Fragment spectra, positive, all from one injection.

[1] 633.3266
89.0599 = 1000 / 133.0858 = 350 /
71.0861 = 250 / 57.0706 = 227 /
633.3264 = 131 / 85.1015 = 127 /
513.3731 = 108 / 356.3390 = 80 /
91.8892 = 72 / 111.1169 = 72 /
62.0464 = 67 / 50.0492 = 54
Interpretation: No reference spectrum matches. Formula candidates: C34H49O11+ 0.30. Low-mass fragments fit 133.0858 C6H13O3+, 111.1169 C8H15+, 89.0599 C4H9O2+, 85.1015 C6H13+, 71.0861 C5H11+. It comes off at 334 s.

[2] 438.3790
89.0599 = 1000 / 133.0861 = 766 /
239.1493 = 607 (C10H23O6+) / 57.0705 = 190 (C4H9+) /
71.0859 = 166 (C5H11+) / 356.2865 = 151 /
85.1014 = 129 (C6H13+) / 177.1127 = 107 /
151.0968 = 81 (C6H15O4+) / 421.3522 = 70 (C23H49O6+) /
91.8922 = 69 / 267.1606 = 63 /
195.1226 = 60 (C8H19O5+) / 358.2919 = 40
Interpretation: C23H52NO6+; most likely C23H48O6 as [M+NH4]+. No structure assigned. Class: Organooxygen compounds. It comes off at 321 s.
Possible structures for C23H48O6 [M+NH4]+ (probability): 13% 2-[2-[2-[2-(2-tridecoxyethoxy)ethoxy]ethoxy]ethoxy]ethanol, CCCCCCCCCCCCCOCCOCCOCCOCCOCCO; 8% CCCCCCCCCCCC(C)OCCOCCOCCOCCOCCO (in silico); 3% CCCCCCCC(CCCCC)OCCOCCOCCOCCOCCO; 76% something else

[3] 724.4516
89.0598 = 1000 (C4H9O2+) / 133.0860 = 468 (C6H13O3+) /
57.0704 = 253 (C4H9+) / 71.0858 = 224 (C5H11+) /
85.1013 = 174 (C6H13+) / 177.1121 = 114 (C8H17O4+) /
73.0651 = 80 (C4H9O+) / 117.0910 = 77 (C6H13O2+) /
87.0442 = 77 (C4H7O2+) / 257.2472 = 50 (C16H33O2+) /
97.1013 = 42 (C7H13+)
Interpretation: Tentatively CCCCCCCCCCCCOCCOCCOCCOCCOCCOCCOCCOCCOCCOCCOS(=O)(=O)O or a related isomer (C32H66O14S, [M+NH4]+). Class: Organic sulfuric acids and derivatives. It comes off at 313 s.
Possible structures for C32H66O14S [M+NH4]+ (probability): 62% CCCCCCCCCCCCOCCOCCOCCOCCOCCOCCOCCOCCOCCOCCOS(=O)(=O)O; 38% something else

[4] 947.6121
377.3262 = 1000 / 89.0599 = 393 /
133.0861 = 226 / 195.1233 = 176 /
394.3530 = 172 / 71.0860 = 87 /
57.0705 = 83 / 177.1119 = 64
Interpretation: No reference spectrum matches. Formula: undetermined. Low-mass fragments fit 133.0861 C6H13O3+, 89.0599 C4H9O2+, 71.0860 C5H11+. It comes off at 326 s.

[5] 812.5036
89.0598 = 1000 (C4H9O2+) / 133.0860 = 433 (C6H13O3+) /
57.0704 = 274 (C4H9+) / 71.0858 = 264 (C5H11+) /
85.1013 = 166 (C6H13+) / 87.0442 = 125 (C4H7O2+) /
177.1124 = 113 (C8H17O4+) / 117.0912 = 103 (C6H13O2+) /
73.0651 = 72 (C4H9O+) / 257.2483 = 50 (C16H33O2+)
Interpretation: Tentatively CCCCCCCCCCCCOCCOCCOCCOCCOCCOCCOCCOCCOCCOCCOCCOCCOS(=O)(=O)O or a related isomer (C36H74O16S, [M+NH4]+). It comes off at 314 s.
Possible structures for C36H74O16S [M+NH4]+ (probability): 53% CCCCCCCCCCCCOCCOCCOCCOCCOCCOCCOCCOCCOCCOCCOCCOCCOS(=O)(=O)O; 47% something else

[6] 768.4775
89.0598 = 1000 (C4H9O2+) / 133.0861 = 470 (C6H13O3+) /
71.0858 = 198 (C5H11+) / 85.1013 = 185 (C6H13+) /
57.0704 = 182 (C4H9+) / 177.1123 = 116 (C8H17O4+) /
117.0910 = 84 (C6H13O2+) / 87.0442 = 81 (C4H7O2+) /
73.0651 = 72 (C4H9O+) / 257.2476 = 49 (C16H33O2+)
Interpretation: Best ion formula, uncertain: C34H74NO15S+. It comes off at 315 s.
Possible structures for C34H70O15S [M+NH4]+ (probability): 49% CCCCCCCCCCCCOCCOCCOCCOCCOCCOCCOCCOCCOCCOCCOCCOS(=O)(=O)O; 51% something else

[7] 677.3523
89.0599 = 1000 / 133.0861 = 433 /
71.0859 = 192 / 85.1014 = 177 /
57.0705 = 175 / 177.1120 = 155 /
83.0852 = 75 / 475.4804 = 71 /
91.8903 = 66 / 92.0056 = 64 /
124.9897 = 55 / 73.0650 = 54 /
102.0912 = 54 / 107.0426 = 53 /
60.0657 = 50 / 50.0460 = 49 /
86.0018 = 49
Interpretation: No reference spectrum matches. Formula: undetermined. Low-mass fragments fit 133.0861 C6H13O3+, 102.0912 C5H12NO+, 89.0599 C4H9O2+, 85.1014 C6H13+, 83.0852 C6H11+, 73.0650 C4H9O+, 71.0859 C5H11+. It comes off at 337 s.

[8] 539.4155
89.0598 = 1000 (C4H9O2+) / 133.0861 = 454 (C6H13O3+) /
57.0704 = 336 (C4H9+) / 227.2008 = 313 (C14H27O2+) /
71.0859 = 274 (C5H11+) / 85.1013 = 159 (C6H13+) /
177.1125 = 101 (C8H17O4+) / 73.0652 = 75 (C4H9O+) /
87.0443 = 66 (C4H7O2+) / 117.0912 = 45 (C6H13O2+)
Interpretation: Tentatively Octaethylene glycol monododecyl ether, CCCCCCCCCCCCOCCOCCOCCOCCOCCOCCOCCOCCO or a related isomer (C28H58O9, [M+H]+). It comes off at 313 s.
Possible structures for C28H58O9 [M+H]+ (probability): 41% Octaethylene glycol monododecyl ether, CCCCCCCCCCCCOCCOCCOCCOCCOCCOCCOCCOCCO; 59% something else

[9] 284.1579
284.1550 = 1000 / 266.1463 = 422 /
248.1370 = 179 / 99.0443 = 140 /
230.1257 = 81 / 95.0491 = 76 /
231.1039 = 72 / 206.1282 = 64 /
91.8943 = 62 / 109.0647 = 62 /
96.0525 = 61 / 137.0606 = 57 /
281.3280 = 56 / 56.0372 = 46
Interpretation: Best ion formula, uncertain: C15H23O5+. The selected precursor is its M+1 isotope peak. It comes off at 147 s.

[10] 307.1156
307.1167 = 1000 (precursor) / 275.0896 = 259 (C13H16NaO5+) /
202.0604 = 201 (C10H11NaO3+•) / 289.1432 = 182 /
85.0288 = 110 (C4H5O2+) / 99.0447 = 98 (C5H7O2+) /
121.1007 = 74 (C9H13+) / 290.1399 = 63
Interpretation: C14H20NaO6+; most likely C14H20O6 as [M+Na]+. No structure assigned. It comes off at 144 s.

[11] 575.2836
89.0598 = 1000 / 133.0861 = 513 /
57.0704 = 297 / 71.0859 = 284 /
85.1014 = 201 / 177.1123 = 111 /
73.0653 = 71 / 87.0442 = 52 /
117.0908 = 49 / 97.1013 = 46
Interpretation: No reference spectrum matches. Formula candidates: C29H44NaO10+ 0.21. Low-mass fragments fit 133.0861 C6H13O3+, 89.0598 C4H9O2+, 87.0442 C4H7O2+, 85.1014 C6H13+, 73.0653 C4H9O+, 71.0859 C5H11+, 57.0704 C4H9+. It comes off at 311 s.

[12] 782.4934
89.0598 = 1000 (C4H9O2+) / 133.0861 = 407 (C6H13O3+) /
57.0704 = 236 (C4H9+) / 71.0859 = 212 (C5H11+) /
85.1014 = 175 (C6H13+) / 177.1123 = 98 (C8H17O4+) /
87.0443 = 77 (C4H7O2+) / 73.0652 = 58 (C4H9O+) /
117.0914 = 53 (C6H13O2+) / 97.1015 = 43 (C7H13+)
Interpretation: Best ion formula, uncertain: C35H76NO15S+. It comes off at 338 s.
Possible structures for C35H72O15S [M+NH4]+ (probability): 52% CCCCCCCCCCCCCOCCOCCOCCOCCOCCOCCOCCOCCOCCOCCOCCOS(=O)(=O)O; 48% something else

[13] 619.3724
89.0599 = 1000 (C4H9O2+) / 133.0862 = 443 (C6H13O3+) /
71.0859 = 270 (C5H11+) / 85.1013 = 177 (C6H13+) /
57.0704 = 155 (C4H9+) / 177.1121 = 112 (C8H17O4+) /
73.0653 = 107 (C4H9O+) / 117.0910 = 100 (C6H13O2+) /
91.8937 = 89 / 220.0829 = 73 /
600.0755 = 72 / 123.8395 = 66 /
151.9677 = 63 / 617.4153 = 61 /
104.9643 = 57 (C2HO3S+) / 121.8799 = 52 /
80.9428 = 51 / 76.9820 = 48
Interpretation: Tentatively CCCCCCCCCCCCOCCOCCOCCOCCOCCOCCOCCOCCOS(=O)(=O)O or a related isomer (C28H58O12S, [M+H]+). It comes off at 314 s.
Possible structures for C28H58O12S [M+H]+ (probability): 55% CCCCCCCCCCCCOCCOCCOCCOCCOCCOCCOCCOCCOS(=O)(=O)O; 45% something else

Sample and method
Organism or sample type: Homo sapiens
Mass spectrometer: Q Exactive
Sample: material: skin swab
Study: Pharm vs Control Skin study
Keywords: Skin, Metabolomics, Drugs
